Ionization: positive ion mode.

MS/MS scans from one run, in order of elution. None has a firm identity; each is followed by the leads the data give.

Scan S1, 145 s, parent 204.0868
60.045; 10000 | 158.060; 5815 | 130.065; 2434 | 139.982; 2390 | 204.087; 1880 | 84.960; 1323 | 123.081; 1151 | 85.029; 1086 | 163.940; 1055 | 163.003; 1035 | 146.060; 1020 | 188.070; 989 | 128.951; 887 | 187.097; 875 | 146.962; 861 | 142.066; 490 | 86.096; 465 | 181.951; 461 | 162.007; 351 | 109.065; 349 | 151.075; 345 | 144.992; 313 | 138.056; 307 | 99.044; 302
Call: Best ion formula, uncertain: C8H14NO5+. A better scan would help confirm this.

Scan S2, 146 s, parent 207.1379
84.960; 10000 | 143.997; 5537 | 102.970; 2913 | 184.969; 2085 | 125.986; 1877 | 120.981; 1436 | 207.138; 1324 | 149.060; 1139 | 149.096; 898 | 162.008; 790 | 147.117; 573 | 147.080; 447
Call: Composition C13H19O2+; not identified further. A better scan would help confirm this. Some main peaks are unassigned, so the spectrum may be mixed.

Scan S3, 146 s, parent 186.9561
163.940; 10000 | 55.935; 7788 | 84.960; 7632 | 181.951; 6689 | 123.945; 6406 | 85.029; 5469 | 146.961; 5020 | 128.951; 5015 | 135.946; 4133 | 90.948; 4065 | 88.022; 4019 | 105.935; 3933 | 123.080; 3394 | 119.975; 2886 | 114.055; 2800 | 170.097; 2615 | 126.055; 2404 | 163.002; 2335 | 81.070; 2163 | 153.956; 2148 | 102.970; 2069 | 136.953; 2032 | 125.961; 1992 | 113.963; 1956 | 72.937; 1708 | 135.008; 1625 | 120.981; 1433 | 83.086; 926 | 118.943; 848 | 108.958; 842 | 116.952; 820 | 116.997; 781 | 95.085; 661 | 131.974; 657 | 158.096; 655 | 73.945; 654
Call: Likely inorganic or metal-containing ion.

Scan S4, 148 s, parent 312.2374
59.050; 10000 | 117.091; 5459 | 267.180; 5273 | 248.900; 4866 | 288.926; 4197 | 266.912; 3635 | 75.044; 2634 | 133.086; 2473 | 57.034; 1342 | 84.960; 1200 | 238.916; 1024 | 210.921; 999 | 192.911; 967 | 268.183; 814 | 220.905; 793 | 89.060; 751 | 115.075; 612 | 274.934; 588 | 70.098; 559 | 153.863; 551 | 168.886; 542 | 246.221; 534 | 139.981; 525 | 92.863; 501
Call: Best ion formula, uncertain: C14H34NO6+.
Assigned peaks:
  m/z 267.180 C12H27O6+ (loss of C2H7N)
  m/z 133.086 C6H13O3+
  m/z 117.091 C6H13O2+
  m/z 115.075 C6H11O2+
  m/z 89.060 C4H9O2+
  m/z 75.044 C3H7O2+
  m/z 59.050 C3H7O+
  m/z 57.034 C3H5O+

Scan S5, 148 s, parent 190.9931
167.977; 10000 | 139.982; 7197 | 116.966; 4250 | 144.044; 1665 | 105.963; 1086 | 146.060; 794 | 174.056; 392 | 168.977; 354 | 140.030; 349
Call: Likely inorganic or metal-containing ion.

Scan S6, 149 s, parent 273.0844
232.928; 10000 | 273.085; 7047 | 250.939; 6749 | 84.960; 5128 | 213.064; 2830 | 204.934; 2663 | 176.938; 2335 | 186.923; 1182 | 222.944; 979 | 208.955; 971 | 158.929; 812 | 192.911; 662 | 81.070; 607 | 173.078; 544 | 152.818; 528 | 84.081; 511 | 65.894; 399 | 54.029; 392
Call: Composition C12H14N2NaO4+; not identified further. Another ion of the same compound would help confirm this. Some main peaks are unassigned, so the spectrum may be mixed.

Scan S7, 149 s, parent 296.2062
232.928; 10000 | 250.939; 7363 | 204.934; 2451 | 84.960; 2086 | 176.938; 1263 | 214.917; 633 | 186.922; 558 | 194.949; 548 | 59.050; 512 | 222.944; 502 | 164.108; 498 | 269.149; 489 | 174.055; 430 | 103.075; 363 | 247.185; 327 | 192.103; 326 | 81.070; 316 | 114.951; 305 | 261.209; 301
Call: Likely inorganic or metal-containing ion.

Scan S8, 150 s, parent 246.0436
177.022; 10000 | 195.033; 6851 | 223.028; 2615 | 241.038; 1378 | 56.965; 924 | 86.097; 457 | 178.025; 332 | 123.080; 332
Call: Probably not a sample metabolite as such: calcium adduct ion, CaC11H12NO3+.

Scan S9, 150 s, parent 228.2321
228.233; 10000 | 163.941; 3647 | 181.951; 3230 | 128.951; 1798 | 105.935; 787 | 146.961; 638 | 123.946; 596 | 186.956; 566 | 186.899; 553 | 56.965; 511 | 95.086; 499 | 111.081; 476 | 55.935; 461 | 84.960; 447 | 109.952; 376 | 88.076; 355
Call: Likely inorganic or metal-containing ion.

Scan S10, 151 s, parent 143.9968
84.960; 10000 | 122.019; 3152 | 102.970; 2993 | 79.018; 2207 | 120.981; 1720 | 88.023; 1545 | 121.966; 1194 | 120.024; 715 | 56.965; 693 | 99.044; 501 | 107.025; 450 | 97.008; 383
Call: Likely inorganic or metal-containing ion. A better scan would help confirm this.

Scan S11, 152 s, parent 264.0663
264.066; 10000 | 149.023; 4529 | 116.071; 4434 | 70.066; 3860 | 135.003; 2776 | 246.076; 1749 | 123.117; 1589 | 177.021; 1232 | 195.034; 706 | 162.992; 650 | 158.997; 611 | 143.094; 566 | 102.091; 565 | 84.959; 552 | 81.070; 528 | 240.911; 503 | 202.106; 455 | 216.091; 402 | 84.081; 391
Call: Small ions: 116.071 C5H10NO2+, 102.091 C5H12NO+, 84.081 C5H10N+, 81.070 C6H9+, 70.066 C4H8N+. Commonly read as 70.066 (proline immonium), though other structures fit. Ranked ion formulas (unconfirmed): C16H10NO3+ (44% of fragment height). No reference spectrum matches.

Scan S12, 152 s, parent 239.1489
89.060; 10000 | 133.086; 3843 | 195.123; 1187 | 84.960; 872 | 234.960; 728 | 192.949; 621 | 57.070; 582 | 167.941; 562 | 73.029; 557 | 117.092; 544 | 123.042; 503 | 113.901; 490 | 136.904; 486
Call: Likely pentaethylene glycol, OCCOCCOCCOCCOCCO (C10H22O6, [M+H]+). Class: Organooxygen compounds.
Assigned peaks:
  m/z 195.123 C8H19O5+ (loss of C2H4O)
  m/z 133.086 C6H13O3+ (*CCOCCOCCO)
  m/z 117.092 C6H13O2+
  m/z 89.060 C4H9O2+ (*CCOCCO)
  m/z 73.029 C3H5O2+
  m/z 57.070 C4H9+
Chance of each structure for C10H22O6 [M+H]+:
  pentaethylene glycol, OCCOCCOCCOCCOCCO 0.83
  other 0.17

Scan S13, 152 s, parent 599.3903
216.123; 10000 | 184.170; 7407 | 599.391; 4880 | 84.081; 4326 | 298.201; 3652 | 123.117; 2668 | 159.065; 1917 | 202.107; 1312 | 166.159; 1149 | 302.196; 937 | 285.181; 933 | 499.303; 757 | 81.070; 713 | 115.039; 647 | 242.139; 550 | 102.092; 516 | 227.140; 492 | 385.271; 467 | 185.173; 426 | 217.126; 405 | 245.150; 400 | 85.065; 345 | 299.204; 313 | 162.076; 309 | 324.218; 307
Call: Best ion formula, uncertain: C31H55N2O9+.
Assigned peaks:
  m/z 599.391 C31H55N2O9+ precursor
  m/z 499.303 C25H43N2O8+
  m/z 385.271 C20H37N2O5+
  m/z 302.196 C15H28NO5+
  m/z 298.201 C16H28NO4+
  m/z 285.181 C14H25N2O4+
  m/z 245.150 C11H21N2O4+
  m/z 242.139 C12H20NO4+
  m/z 227.140 C11H19N2O3+
  m/z 216.123 C10H18NO4+
  m/z 202.107 C9H16NO4+
  m/z 184.170 C11H22NO+
  m/z 166.159 C11H20N+
  m/z 159.065 C7H11O4+
  m/z 123.117 C9H15+
  m/z 115.039 C5H7O3+
  m/z 102.092 C5H12NO+
  m/z 84.081 C5H10N+
  m/z 81.070 C6H9+

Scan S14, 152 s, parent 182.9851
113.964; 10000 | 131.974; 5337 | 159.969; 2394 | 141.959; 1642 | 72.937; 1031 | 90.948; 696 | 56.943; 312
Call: Likely inorganic or metal-containing ion.

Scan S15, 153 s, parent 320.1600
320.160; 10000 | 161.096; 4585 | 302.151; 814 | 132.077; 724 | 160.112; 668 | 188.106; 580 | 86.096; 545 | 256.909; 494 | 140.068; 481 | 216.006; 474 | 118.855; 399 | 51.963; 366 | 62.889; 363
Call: Neutral losses: H2O to 302.151. Ranked ion formulas (unconfirmed): C16H22N3O4+ (54% of fragment height). If right, neutral C16H21N3O4, [M+H]+. Under C16H22N3O4+: fragment formulas: 302.151 C16H20N3O3+, 188.106 C12H14NO+, 161.096 C11H13O+, 160.112 C11H14N+, 132.077 C4H10N3O2+, 86.096 C5H12N+. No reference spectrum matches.

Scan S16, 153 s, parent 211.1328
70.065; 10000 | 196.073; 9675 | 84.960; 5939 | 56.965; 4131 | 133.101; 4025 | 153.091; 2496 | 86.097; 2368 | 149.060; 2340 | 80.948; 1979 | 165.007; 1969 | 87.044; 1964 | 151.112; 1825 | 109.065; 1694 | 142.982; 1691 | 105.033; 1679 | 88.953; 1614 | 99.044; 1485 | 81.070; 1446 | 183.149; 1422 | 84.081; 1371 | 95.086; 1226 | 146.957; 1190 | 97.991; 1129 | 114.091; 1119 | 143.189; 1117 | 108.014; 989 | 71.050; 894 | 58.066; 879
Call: Neutral losses: C2H4O2 to 151.112. Small ions: 151.112 C10H15O+, 133.101 C10H13+, 109.065 C7H9O+, 99.044 C5H7O2+, 95.086 C7H11+, 87.044 C4H7O2+, 86.097 C5H12N+, 81.070 C6H9+, 71.050 C4H7O+, 58.066 C3H8N+. Commonly read as 86.097 (leucine or isoleucine immonium), though other structures fit. No confident formula. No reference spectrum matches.
